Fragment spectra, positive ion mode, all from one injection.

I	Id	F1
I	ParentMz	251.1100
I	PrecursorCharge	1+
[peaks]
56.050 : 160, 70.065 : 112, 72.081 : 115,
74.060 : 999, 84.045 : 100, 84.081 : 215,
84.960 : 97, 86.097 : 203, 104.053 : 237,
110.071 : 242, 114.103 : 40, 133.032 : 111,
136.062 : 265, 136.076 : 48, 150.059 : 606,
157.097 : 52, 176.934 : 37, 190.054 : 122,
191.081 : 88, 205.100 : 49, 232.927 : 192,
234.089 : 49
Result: Small ions: 110.071 C5H8N3+, 86.097 C5H12N+, 84.081 C5H10N+, 74.060 C3H8NO+, 72.081 C4H10N+. Commonly read as 110.071 (histidine immonium), 86.097 (leucine or isoleucine immonium), 84.081 (lysine or pipecolate immonium), though other structures fit. No confident formula. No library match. Elutes at 23 s.

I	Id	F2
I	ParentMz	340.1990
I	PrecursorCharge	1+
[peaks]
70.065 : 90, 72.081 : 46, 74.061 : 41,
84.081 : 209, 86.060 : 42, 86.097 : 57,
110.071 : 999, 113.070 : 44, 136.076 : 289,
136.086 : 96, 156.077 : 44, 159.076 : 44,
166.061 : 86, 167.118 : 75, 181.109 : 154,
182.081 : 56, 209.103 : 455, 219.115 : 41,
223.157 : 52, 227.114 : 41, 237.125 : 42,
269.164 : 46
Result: Main product ions: 209.103 C9H13N4O2+, 136.076 C8H10NO+, 110.071 C5H8N3+, 84.081 C5H10N+. C15H26N5O4+; most likely C15H25N5O4 as [M+H]+. No structure assigned. Elutes at 26 s.
Candidates for C15H25N5O4 [M+H]+, with the chance of each: CCC(C)C(NC(=O)C(Cc1cnc[nH]1)NC(=O)C(C)N)C(=O)O: 9%; CC(C)CC(NC(=O)C(Cc1cnc[nH]1)NC(=O)C(C)N)C(=O)O: 4%; not listed: 87%

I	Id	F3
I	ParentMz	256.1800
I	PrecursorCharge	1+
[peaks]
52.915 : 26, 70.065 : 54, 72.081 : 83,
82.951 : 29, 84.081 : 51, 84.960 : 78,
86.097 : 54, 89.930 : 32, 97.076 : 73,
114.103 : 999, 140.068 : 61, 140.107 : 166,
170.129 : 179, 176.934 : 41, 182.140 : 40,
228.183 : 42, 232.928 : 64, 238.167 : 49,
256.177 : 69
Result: Small ions: 114.103 C5H12N3+, 97.076 C5H9N2+, 86.097 C5H12N+, 72.081 C4H10N+, 70.065 C4H8N+. Tentative formulas, best first: C16H22N3+ (43% of fragment height). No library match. Elutes at 38 s.

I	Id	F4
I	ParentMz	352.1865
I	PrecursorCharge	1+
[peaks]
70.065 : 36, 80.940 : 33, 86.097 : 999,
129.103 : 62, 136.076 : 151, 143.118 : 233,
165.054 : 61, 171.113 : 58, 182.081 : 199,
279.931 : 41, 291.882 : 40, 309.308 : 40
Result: Peaks explained: 182.081 C9H12NO3+, 143.118 C7H15N2O+, 86.097 C5H12N+. [M+H]+ of C17H25N3O5; a weak lead is Gly-Ile-Tyr, CCC(C)C(NC(=O)CN)C(=O)NC(Cc1ccc(O)cc1)C(=O)O or something close to it. Elutes at 124 s.
Candidates for C17H25N3O5 [M+H]+, with the chance of each: Gly-Leu-Tyr, CC(C)CC(NC(=O)CN)C(=O)NC(Cc1ccc(O)cc1)C(=O)O: 7%; Gly-Ile-Tyr, CCC(C)C(NC(=O)CN)C(=O)NC(Cc1ccc(O)cc1)C(=O)O: 6%; Ile-Gly-Tyr, CCC(C)C(N)C(=O)NCC(=O)NC(Cc1ccc(O)cc1)C(=O)O: 6%; Leu-Gly-Tyr, CC(C)CC(N)C(=O)NCC(=O)NC(Cc1ccc(O)cc1)C(=O)O: 5%; not listed: 76%

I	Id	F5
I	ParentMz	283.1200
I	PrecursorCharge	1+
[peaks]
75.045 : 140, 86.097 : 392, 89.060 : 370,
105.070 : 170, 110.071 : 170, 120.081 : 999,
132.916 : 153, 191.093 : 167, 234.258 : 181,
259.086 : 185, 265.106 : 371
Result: Small ions: 120.081 C8H10N+, 110.071 C5H8N3+, 105.070 C8H9+, 89.060 C4H9O2+, 86.097 C5H12N+. Commonly read as 120.081 (phenylalanine immonium), 110.071 (histidine immonium), 89.060 (polyethylene glycol unit), though other structures fit. No confident formula. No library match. Elutes at 140 s.

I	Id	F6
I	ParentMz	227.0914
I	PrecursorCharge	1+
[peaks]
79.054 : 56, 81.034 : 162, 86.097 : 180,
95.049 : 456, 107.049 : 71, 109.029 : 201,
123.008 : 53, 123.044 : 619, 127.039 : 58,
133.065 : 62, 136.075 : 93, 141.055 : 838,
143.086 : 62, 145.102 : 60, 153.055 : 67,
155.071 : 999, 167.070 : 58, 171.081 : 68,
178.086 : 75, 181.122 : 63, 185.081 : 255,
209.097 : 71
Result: Mass differences fit C2H2O to 185.081, C5H8O4 to 95.049, C6H10O4 to 81.034. Small ions: 155.071 C8H11O3+, 141.055 C7H9O3+, 123.044 C7H7O2+, 109.029 C6H5O2+, 95.049 C6H7O+. No confident formula. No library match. Elutes at 207 s.

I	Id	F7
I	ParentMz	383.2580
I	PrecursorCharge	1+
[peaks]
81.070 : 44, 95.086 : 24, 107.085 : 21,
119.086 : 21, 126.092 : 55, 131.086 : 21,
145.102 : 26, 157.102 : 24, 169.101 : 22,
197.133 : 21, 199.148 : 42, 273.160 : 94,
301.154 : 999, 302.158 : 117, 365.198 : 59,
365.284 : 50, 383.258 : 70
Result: Tentative composition C25H35O3+. This scan alone may not settle the call. Some main peaks are unassigned, so the spectrum may be mixed. Elutes at 224 s.

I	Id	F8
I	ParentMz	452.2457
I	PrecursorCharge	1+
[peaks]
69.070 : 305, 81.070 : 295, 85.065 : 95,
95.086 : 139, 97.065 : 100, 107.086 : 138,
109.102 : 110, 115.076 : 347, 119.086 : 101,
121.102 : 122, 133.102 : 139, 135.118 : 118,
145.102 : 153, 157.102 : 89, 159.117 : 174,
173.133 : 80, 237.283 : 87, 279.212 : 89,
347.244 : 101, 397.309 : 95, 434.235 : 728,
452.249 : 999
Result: Mass differences fit H2O to 434.235. Small ions: 159.117 C12H15+, 145.102 C11H13+, 95.086 C7H11+, 81.070 C6H9+, 69.070 C5H9+. No confident formula. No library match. Elutes at 227 s.

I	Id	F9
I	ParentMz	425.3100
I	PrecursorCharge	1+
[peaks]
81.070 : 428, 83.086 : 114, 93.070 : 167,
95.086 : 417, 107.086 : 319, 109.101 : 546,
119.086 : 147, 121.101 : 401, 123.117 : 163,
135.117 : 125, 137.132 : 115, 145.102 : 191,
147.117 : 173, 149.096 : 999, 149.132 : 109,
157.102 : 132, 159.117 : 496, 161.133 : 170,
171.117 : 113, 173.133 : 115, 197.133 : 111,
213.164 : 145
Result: Tentative composition C21H45O8+. The call may need more than this one scan. Elutes at 316 s.
Candidates for C21H44O8 [M+H]+, with the chance of each: PPG (7), CC(O)COC(C)COC(C)COC(C)COC(C)COC(C)COC(C)CO: 18%; not listed: 82%

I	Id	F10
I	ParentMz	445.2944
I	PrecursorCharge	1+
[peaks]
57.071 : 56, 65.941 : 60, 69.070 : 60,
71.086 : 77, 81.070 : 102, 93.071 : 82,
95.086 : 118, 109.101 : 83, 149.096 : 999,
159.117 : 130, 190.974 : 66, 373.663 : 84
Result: Fragments: 159.117 C12H15+, 149.096 C10H13O+, 109.101 C8H13+, 95.086 C7H11+, 93.071 C7H9+, 81.070 C6H9+. Tentative composition C27H41O5+. Elutes at 360 s.

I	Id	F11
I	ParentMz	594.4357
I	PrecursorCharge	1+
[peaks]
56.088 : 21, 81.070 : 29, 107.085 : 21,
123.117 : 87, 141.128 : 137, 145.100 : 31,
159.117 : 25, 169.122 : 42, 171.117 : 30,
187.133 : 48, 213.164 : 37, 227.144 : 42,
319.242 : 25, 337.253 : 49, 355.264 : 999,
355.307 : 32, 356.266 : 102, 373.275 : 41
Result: Fragment formulas: 187.133 C10H19O3+, 141.128 C9H17O+, 123.117 C9H15+. C34H60NO7+; most likely C34H56O7 as [M+NH4]+. No structure assigned. Some main peaks are unassigned, so the spectrum may be mixed. Elutes at 402 s.

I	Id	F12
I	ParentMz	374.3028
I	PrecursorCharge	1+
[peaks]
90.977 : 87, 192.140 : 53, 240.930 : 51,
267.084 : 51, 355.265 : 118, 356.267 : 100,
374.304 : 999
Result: Composition C22H41NNaO2+; not identified further. This ion alone may not settle the call. Elutes at 447 s.

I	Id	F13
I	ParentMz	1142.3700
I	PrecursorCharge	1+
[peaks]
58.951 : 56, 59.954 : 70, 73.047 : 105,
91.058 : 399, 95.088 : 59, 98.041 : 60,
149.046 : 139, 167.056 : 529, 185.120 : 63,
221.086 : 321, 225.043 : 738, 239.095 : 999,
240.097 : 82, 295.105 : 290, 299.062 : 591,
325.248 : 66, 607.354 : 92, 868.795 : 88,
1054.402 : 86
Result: Reads as siloxane background ion. Elutes at 665 s.

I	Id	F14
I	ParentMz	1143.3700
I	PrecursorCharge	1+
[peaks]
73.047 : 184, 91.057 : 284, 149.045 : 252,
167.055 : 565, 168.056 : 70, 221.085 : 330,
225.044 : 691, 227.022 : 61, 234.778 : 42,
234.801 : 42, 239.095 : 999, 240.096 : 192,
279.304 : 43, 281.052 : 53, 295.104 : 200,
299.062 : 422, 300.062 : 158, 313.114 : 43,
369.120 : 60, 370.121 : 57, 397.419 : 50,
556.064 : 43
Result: Reads as siloxane background ion. Elutes at 695 s.

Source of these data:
Sample origin: Rattus norvegicus
Acquired on: Q Exactive
Study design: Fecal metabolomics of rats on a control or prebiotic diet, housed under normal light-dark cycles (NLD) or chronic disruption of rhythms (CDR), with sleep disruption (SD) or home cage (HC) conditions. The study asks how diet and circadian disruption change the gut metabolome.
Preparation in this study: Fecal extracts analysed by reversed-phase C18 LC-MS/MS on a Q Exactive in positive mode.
Material: feces
Treatment: control diet
Setting: chronic disruption of rhythms
Project: ONR Primary - Rat - fecal
